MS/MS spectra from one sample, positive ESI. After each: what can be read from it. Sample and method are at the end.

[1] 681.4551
	55.0545 <24> <C4H7+>
	67.0542 <37> <C5H7+>
	69.0698 <19> <C5H9+>
	81.0699 <47> <C6H9+>
	83.0854 <46> <C6H11+>
	93.0700 <27> <C7H9+>
	95.0854 <49> <C7H11+>
	97.1012 <70> <C7H13+>
	107.0856 <47> <C8H11+>
	109.1010 <39> <C8H13+>
	111.0805 <21> <C7H11O+>
	121.1010 <29>
	123.1169 <16> <C9H15+>
	125.0960 <80>
	133.1013 <17> <C10H13+>
	135.0805 <18> <C9H11O+>
	135.1170 <20> <C10H15+>
	153.0911 <15> <C9H13O2+>
	184.0742 <19>
	189.1120 <63> <C9H17O4+>
	211.0936 <25> <C9H16NaO4+>
	213.1119 <24> <C11H17O4+>
	227.1272 <100> <C12H19O4+>
	245.1391 <18> <C12H21O5+>
	409.2189 <16> <C20H34NaO7+>
	415.2333 <24> <C21H35O8+>
	493.3442 <43>
	663.4298 <27>
What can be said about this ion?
Ion formula probably C36H66NaO10+. Another ion of the same compound would help confirm this. (p = 0.73). RT 7.8 min.

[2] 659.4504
	55.0545 <22> <C4H7+>
	67.0543 <23> <C5H7+>
	69.0699 <29> <C5H9+>
	71.0492 <24> <C4H7O+>
	81.0699 <47> <C6H9+>
	83.0855 <38> <C6H11+>
	89.0597 <33>
	93.0698 <22> <C7H9+>
	95.0854 <73> <C7H11+>
	97.1012 <50> <C7H13+>
	107.0854 <41> <C8H11+>
	109.1012 <52> <C8H13+>
	111.0805 <20> <C7H11O+>
	121.1012 <32>
	123.1165 <20> <C9H15+>
	125.0960 <70>
	127.1116 <100> <C8H15O+>
	133.1009 <25> <C10H13+>
	135.1168 <25> <C10H15+>
	137.1322 <22> <C10H17+>
	147.1167 <30> <C11H15+>
	159.1163 <19> <C12H15+>
	189.1124 <57> <C9H17O4+>
	227.1276 <45> <C12H19O4+>
	369.2261 <23> <C20H33O6+>
	387.2389 <23>
	435.3238 <28> <C30H43O2+>
	453.3367 <29> <C30H45O3+>
Annotation?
Ion formula probably C39H63O8+. Another ion of the same compound would help confirm this. (p = 0.84). RT 7.7 min.

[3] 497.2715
	55.0546 <2> <C4H7+>
	57.0701 <5> <C4H9+>
	67.0542 <2> <C5H7+>
	69.0700 <3> <C5H9+>
	71.0855 <5> <C5H11+>
	81.0698 <4> <C6H9+>
	83.0854 <3> <C6H11+>
	85.1012 <3> <C6H13+>
	89.0596 <9> <C4H9O2+>
	93.0700 <2> <C7H9+>
	95.0854 <4> <C7H11+>
	97.1011 <4> <C7H13+>
	107.0855 <2> <C8H11+>
	109.1012 <3> <C8H13+>
	119.0854 <1> <C9H11+>
	121.1011 <2>
	125.0960 <3>
	133.0859 <5> <C6H13O3+>
	133.1010 <2> <C10H13+>
	177.1123 <2> <C8H17O4+>
	184.0733 <1> <C9H12O4+•>
	271.2271 <1> <C16H31O3+>
	283.1742 <3> <C12H27O7+>
	367.2090 <1> <C18H32NaO6+>
	395.2033 <2> <C19H32NaO7+>
	441.2090 <7> <C20H34NaO9+ (loss of C4H8)>
	479.3990 <2>
	497.2722 <100> <C24H42NaO9+ (precursor)>
Which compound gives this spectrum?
C24H42NaO9+; most likely C24H42O9 as [M+Na]+. No structure assigned. A better scan would help confirm this. (p = 0.86). RT 7.7 min.

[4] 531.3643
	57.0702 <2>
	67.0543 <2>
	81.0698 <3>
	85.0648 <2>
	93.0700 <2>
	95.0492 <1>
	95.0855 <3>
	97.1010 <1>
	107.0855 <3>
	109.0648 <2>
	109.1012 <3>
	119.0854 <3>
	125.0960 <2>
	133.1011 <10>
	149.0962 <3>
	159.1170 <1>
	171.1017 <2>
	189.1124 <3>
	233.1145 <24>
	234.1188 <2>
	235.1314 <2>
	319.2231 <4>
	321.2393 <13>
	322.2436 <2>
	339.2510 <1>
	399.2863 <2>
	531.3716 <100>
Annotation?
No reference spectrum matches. Candidate ion formulas, none certain: C30H52NaO6+ 0.08. Low-mass fragments fit 171.1017 C9H15O3+, 149.0962 C10H13O+, 133.1011 C10H13+, 119.0854 C9H11+, 109.1012 C8H13+, 109.0648 C7H9O+, 107.0855 C8H11+, 95.0855 C7H11+, 93.0700 C7H9+, 85.0648 C5H9O+, 81.0698 C6H9+, 67.0543 C5H7+, 57.0702 C4H9+. RT 7.7 min.

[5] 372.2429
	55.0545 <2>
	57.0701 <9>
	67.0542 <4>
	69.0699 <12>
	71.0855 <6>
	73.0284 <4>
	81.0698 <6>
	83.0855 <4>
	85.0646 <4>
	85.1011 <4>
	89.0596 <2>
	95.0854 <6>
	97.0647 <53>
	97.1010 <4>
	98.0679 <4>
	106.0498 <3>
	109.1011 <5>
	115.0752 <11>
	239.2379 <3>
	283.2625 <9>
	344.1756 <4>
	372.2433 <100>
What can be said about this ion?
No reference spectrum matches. No formula scored well. Low-mass fragments fit 115.0752 C6H11O2+, 109.1011 C8H13+, 106.0498 C3H8NO3+, 97.1010 C7H13+, 97.0647 C6H9O+, 95.0854 C7H11+, 85.1011 C6H13+, 85.0646 C5H9O+, 83.0855 C6H11+, 81.0698 C6H9+, 73.0284 C3H5O2+, 71.0855 C5H11+, 69.0699 C5H9+, 67.0542 C5H7+, 57.0701 C4H9+. RT 7.8 min.

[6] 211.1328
	55.0545 <10> <C4H7+>
	67.0544 <7> <C5H7+>
	71.0492 <8> <C4H7O+>
	81.0699 <9> <C6H9+>
	83.0855 <7> <C6H11+>
	85.0648 <25> <C5H9O+>
	93.0700 <9> <C7H9+>
	95.0854 <13> <C7H11+>
	97.0648 <9> <C6H9O+>
	99.0440 <42> <C5H7O2+>
	101.0597 <12> <C5H9O2+>
	105.0334 <33> <C7H5O+>
	105.0698 <10> <C8H9+>
	107.0852 <10> <C8H11+>
	109.0648 <8> <C7H9O+>
	109.1010 <13> <C8H13+>
	113.0596 <21> <C6H9O2+ (loss of C6H10O)>
	119.0853 <8> <C9H11+ (loss of C3H8O3)>
	133.1011 <25> <C10H13+ (loss of C2H6O3)>
	135.1167 <11> <C10H15+ (loss of C2H4O3)>
	147.1167 <10> <C11H15+ (loss of CH2O2 + H2O)>
	149.0596 <60> <C9H9O2+ (loss of C3H10O)>
	153.0905 <9> <C9H13O2+ (loss of C3H6O)>
	170.0962 <100>
	171.1000 <7>
	175.1118 <14> <C12H15O+ (loss of 2 H2O)>
	175.1479 <8>
	193.1219 <16> <C12H17O2+ (loss of H2O)>
What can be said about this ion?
C12H19O3+; most likely C12H18O3 as [M+H]+. No structure assigned. (p = 0.93). RT 7.8 min.

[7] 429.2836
	57.0702 <7> <C4H9+>
	69.0698 <5> <C5H9+>
	71.0491 <49> <C4H7O+>
	81.0698 <7> <C6H9+>
	95.0854 <6> <C7H11+>
	107.0855 <8> <C8H11+>
	109.1009 <6> <C8H13+>
	121.1011 <5>
	125.0961 <22>
	135.0803 <5> <C9H11O+>
	151.0752 <25> <C9H11O2+>
	179.0702 <41> <C10H11O3+>
	197.0807 <30> <C10H13O4+>
	207.0649 <9> <C11H11O4+>
	225.0756 <100> <C11H13O5+>
	226.0790 <7>
	243.0864 <10> <C11H15O6+>
	253.1429 <5> <C14H21O4+>
	281.1373 <5>
	311.2932 <11> <C20H39O2+>
What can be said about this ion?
C23H41O7+; most likely C23H40O7 as [M+H]+. No structure assigned. (p = 0.88). RT 7.8 min.

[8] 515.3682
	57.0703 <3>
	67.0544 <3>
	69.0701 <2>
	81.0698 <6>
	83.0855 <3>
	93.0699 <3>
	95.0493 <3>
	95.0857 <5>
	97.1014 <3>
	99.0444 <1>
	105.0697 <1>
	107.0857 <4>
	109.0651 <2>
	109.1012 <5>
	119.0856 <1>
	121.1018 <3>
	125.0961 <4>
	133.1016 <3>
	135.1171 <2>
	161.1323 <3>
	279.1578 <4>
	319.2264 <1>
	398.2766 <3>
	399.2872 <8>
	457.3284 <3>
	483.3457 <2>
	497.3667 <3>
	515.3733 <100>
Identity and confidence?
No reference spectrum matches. No formula scored well. Low-mass fragments fit 161.1323 C12H17+, 135.1171 C10H15+, 133.1016 C10H13+, 119.0856 C9H11+, 109.1012 C8H13+, 109.0651 C7H9O+, 107.0857 C8H11+, 105.0697 C8H9+, 99.0444 C5H7O2+, 97.1014 C7H13+, 95.0857 C7H11+, 95.0493 C6H7O+, 93.0699 C7H9+, 83.0855 C6H11+, 81.0698 C6H9+, 69.0701 C5H9+, 67.0544 C5H7+, 57.0703 C4H9+. RT 7.7 min.

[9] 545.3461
	81.0698 <7> <C6H9+>
	93.0695 <4> <C7H9+>
	95.0855 <7> <C7H11+>
	97.1010 <3> <C7H13+>
	107.0853 <4> <C8H11+>
	109.1011 <6> <C8H13+>
	111.0803 <3> <C7H11O+>
	119.0855 <4> <C9H11+>
	121.1009 <4>
	123.1167 <3> <C9H15+>
	125.0959 <5>
	133.1013 <5> <C10H13+>
	135.1165 <5> <C10H15+>
	145.1010 <3> <C11H13+>
	147.1167 <3> <C11H15+>
	149.1323 <3> <C11H17+>
	159.1164 <3> <C12H15+>
	163.1112 <4> <C11H15O+>
	173.1325 <3> <C13H17+>
	175.1476 <4> <C13H19+>
	187.1481 <6> <C14H19+>
	189.1638 <13> <C14H21+>
	201.1637 <4> <C15H21+>
	203.1795 <3> <C15H23+>
	227.1267 <6> <C12H19O4+>
	335.2182 <5> <C18H32NaO4+>
	407.3296 <3> <C29H43O+>
	545.3441 <100> <C30H50NaO7+ (precursor)>
Annotation?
C30H50NaO7+; most likely C30H50O7 as [M+Na]+. No structure assigned. (p = 0.75). RT 7.7 min.

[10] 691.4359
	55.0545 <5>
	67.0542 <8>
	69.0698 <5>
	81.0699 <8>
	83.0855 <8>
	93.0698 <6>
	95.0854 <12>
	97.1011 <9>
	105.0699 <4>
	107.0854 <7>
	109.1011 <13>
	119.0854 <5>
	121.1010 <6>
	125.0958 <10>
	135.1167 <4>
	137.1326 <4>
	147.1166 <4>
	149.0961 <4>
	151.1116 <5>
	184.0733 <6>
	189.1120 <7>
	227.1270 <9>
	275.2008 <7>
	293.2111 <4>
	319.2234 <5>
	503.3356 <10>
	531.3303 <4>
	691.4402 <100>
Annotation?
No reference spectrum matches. Candidate ion formulas, none certain: C34H63N2O12+ 0.19; C37H64NaO10+ 0.13. Low-mass fragments fit 151.1116 C10H15O+, 149.0961 C10H13O+, 147.1166 C11H15+, 137.1326 C10H17+, 135.1167 C10H15+, 119.0854 C9H11+, 109.1011 C8H13+, 107.0854 C8H11+, 105.0699 C8H9+, 97.1011 C7H13+, 95.0854 C7H11+, 93.0698 C7H9+, 83.0855 C6H11+, 81.0699 C6H9+, 69.0698 C5H9+, 67.0542 C5H7+, 55.0545 C4H7+. RT 7.9 min.

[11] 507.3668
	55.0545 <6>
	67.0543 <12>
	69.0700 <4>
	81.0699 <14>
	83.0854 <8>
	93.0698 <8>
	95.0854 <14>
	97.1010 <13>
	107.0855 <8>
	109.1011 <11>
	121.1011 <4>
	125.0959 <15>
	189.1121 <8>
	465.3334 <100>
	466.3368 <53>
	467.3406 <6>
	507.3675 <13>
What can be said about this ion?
Ion formula probably C30H51O6+. A better scan would help confirm this. Some main peaks are unassigned, so the spectrum may be mixed. RT 7.9 min.

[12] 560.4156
	55.0545 <12> <C4H7+>
	57.0701 <6> <C4H9+>
	67.0542 <15> <C5H7+>
	81.0699 <30> <C6H9+>
	83.0855 <18> <C6H11+>
	93.0698 <16> <C7H9+>
	95.0855 <25> <C7H11+>
	97.1011 <31> <C7H13+>
	105.0700 <5> <C8H9+>
	107.0855 <18> <C8H11+>
	109.1011 <22> <C8H13+>
	121.1012 <10>
	123.1169 <6> <C9H15+>
	125.0959 <49>
	127.1118 <6> <C8H15O+>
	133.1007 <10> <C10H13+>
	135.1169 <11> <C10H15+>
	189.1117 <42> <C9H17O4+>
	227.1276 <100> <C12H19O4+>
	228.1303 <10>
	245.1378 <57> <C12H21O5+>
	261.1456 <15>
	263.2376 <12> <C18H31O+>
	337.2727 <14> <C21H37O3+>
	355.2833 <13> <C21H39O4+>
	507.3669 <17> <C30H51O6+ (loss of 2 H2O + NH3)>
	525.3777 <21> <C30H53O7+ (loss of H2O + NH3)>
	560.4074 <17>
Best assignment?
Ion formula probably C30H58NO8+. RT 7.8 min.

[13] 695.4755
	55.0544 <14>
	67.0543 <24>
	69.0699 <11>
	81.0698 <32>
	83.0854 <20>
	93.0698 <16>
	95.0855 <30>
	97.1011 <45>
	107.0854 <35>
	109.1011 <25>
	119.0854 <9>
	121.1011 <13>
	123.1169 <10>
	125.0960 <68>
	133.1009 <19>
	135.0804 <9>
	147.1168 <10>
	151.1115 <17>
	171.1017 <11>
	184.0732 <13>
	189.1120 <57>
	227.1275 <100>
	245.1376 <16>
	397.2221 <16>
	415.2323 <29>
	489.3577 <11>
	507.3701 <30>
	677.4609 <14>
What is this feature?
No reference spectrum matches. No formula scored well. Low-mass fragments fit 171.1017 C9H15O3+, 151.1115 C10H15O+, 147.1168 C11H15+, 135.0804 C9H11O+, 133.1009 C10H13+, 123.1169 C9H15+, 119.0854 C9H11+, 109.1011 C8H13+, 107.0854 C8H11+, 97.1011 C7H13+, 95.0855 C7H11+, 93.0698 C7H9+, 83.0854 C6H11+, 81.0698 C6H9+, 69.0699 C5H9+, 67.0543 C5H7+, 55.0544 C4H7+. RT 7.8 min.

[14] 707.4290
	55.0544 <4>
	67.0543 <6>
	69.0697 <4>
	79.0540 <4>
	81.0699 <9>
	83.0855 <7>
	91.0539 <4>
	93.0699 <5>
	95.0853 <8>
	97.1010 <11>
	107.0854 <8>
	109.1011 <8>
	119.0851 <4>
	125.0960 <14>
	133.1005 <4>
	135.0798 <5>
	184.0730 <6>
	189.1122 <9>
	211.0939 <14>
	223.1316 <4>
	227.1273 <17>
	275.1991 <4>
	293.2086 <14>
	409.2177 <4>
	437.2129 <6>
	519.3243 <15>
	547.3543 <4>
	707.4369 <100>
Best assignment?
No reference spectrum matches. No formula scored well. Low-mass fragments fit 133.1005 C10H13+, 119.0851 C9H11+, 109.1011 C8H13+, 107.0854 C8H11+, 97.1010 C7H13+, 95.0853 C7H11+, 93.0699 C7H9+, 91.0539 C7H7+, 83.0855 C6H11+, 81.0699 C6H9+, 79.0540 C6H7+, 69.0697 C5H9+, 67.0543 C5H7+, 55.0544 C4H7+. RT 7.8 min.

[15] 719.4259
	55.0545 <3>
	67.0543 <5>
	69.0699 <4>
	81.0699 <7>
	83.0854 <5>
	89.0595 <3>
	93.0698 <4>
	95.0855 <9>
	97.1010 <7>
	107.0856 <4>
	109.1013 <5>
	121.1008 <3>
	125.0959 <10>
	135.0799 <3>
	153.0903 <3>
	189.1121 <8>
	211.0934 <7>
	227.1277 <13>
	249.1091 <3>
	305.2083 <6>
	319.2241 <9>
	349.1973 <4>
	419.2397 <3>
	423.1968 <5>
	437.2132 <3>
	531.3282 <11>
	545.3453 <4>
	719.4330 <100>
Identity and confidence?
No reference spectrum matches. No formula scored well. Low-mass fragments fit 135.0799 C9H11O+, 109.1013 C8H13+, 107.0856 C8H11+, 97.1010 C7H13+, 95.0855 C7H11+, 93.0698 C7H9+, 89.0595 C4H9O2+, 83.0854 C6H11+, 81.0699 C6H9+, 69.0699 C5H9+, 67.0543 C5H7+, 55.0545 C4H7+. RT 7.8 min.

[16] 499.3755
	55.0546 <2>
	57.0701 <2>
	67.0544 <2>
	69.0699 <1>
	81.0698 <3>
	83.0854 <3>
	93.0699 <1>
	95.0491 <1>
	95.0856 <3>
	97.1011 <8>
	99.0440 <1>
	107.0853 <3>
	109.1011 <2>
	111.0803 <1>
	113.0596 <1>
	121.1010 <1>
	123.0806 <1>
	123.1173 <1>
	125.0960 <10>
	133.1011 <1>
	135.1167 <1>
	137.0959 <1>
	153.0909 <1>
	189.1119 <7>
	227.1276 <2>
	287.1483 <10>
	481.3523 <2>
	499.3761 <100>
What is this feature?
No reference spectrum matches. Candidate ion formulas, none certain: C27H51N2O6+ 0.12. Low-mass fragments fit 137.0959 C9H13O+, 135.1167 C10H15+, 133.1011 C10H13+, 123.1173 C9H15+, 123.0806 C8H11O+, 113.0596 C6H9O2+, 111.0803 C7H11O+, 109.1011 C8H13+, 107.0853 C8H11+, 99.0440 C5H7O2+, 97.1011 C7H13+, 95.0856 C7H11+, 95.0491 C6H7O+, 93.0699 C7H9+, 83.0854 C6H11+, 81.0698 C6H9+, 69.0699 C5H9+, 67.0544 C5H7+, 57.0701 C4H9+, 55.0546 C4H7+. RT 7.7 min.

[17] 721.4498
	55.0544 <3> <C4H7+>
	67.0543 <5> <C5H7+>
	69.0697 <3> <C5H9+>
	81.0699 <5> <C6H9+>
	83.0854 <4> <C6H11+>
	93.0696 <4> <C7H9+>
	95.0854 <8> <C7H11+>
	97.1011 <5> <C7H13+>
	107.0853 <6> <C8H11+>
	109.1009 <4> <C8H13+>
	119.0853 <3> <C9H11+>
	121.1009 <3>
	125.0959 <8>
	133.1008 <3> <C10H13+>
	184.0732 <3> <C9H12O4+•>
	189.1119 <6> <C9H17O4+>
	197.0782 <3> <C8H14NaO4+>
	211.0940 <7> <C9H16NaO4+>
	227.1273 <9> <C12H19O4+>
	249.1094 <3> <C12H18NaO4+>
	351.2141 <7> <C18H32NaO5+>
	393.2245 <4> <C20H34NaO6+>
	423.1970 <3> <C20H32NaO8+>
	437.2128 <3> <C21H34NaO8+>
	533.3460 <11>
	703.4407 <9> <C38H64NaO10+ (loss of H2O)>
	704.4407 <3>
	721.4465 <100> <C38H66NaO11+ (precursor)>
Which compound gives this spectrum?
Ion formula probably C38H66NaO11+. Another ion of the same compound would help confirm this. (p = 0.73). RT 7.7 min.

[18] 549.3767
	57.0702 <1> <C4H9+>
	59.0495 <1> <C3H7O+>
	67.0544 <3> <C5H7+>
	81.0699 <6> <C6H9+>
	83.0855 <2> <C6H11+>
	93.0699 <3> <C7H9+>
	95.0492 <2> <C6H7O+>
	95.0855 <6> <C7H11+>
	97.0650 <2> <C6H9O+>
	99.0441 <2> <C5H7O2+>
	107.0856 <2> <C8H11+>
	109.0647 <1> <C7H9O+>
	109.1016 <5> <C8H13+>
	111.0804 <2> <C7H11O+>
	119.0858 <2> <C9H11+>
	121.1015 <4>
	125.0962 <2>
	133.1015 <4> <C10H13+>
	135.1170 <1> <C10H15+>
	147.1178 <1>
	149.0963 <2> <C10H13O+>
	159.1168 <2> <C12H15+>
	161.1332 <1> <C12H17+>
	193.1225 <1> <C12H17O2+>
	223.1307 <4>
	235.1310 <1>
	249.1096 <1>
	549.3780 <100> <C24H57N2O9S+ (precursor)>
What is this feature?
Ion formula probably C24H57N2O9S+. Another ion of the same compound would help confirm this. (p = 0.78). RT 7.8 min.

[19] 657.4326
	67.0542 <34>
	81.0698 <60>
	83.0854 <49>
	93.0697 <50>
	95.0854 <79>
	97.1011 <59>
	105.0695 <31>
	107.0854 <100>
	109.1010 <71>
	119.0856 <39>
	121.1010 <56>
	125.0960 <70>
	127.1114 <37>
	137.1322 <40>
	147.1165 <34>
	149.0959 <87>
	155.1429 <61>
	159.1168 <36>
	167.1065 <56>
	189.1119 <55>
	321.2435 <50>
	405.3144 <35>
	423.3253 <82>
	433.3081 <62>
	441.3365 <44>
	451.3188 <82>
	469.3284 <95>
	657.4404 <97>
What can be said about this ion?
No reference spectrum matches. Candidate ion formulas, none certain: C37H62NaO8+ 0.22. Low-mass fragments fit 159.1168 C12H15+, 155.1429 C10H19O+, 149.0959 C10H13O+, 147.1165 C11H15+, 137.1322 C10H17+, 127.1114 C8H15O+, 119.0856 C9H11+, 109.1010 C8H13+, 107.0854 C8H11+, 105.0695 C8H9+, 97.1011 C7H13+, 95.0854 C7H11+, 93.0697 C7H9+, 83.0854 C6H11+, 81.0698 C6H9+, 67.0542 C5H7+. RT 7.9 min.

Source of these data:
Source given for the study: built environment
Acquired on: Q Exactive
Preparation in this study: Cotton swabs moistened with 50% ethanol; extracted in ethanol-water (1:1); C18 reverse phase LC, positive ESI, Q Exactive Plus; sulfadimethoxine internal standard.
Extract: 50% ethanol
Method: C18 positive ESI Q Exactive Plus
Dataset: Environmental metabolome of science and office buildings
Keywords: built environment
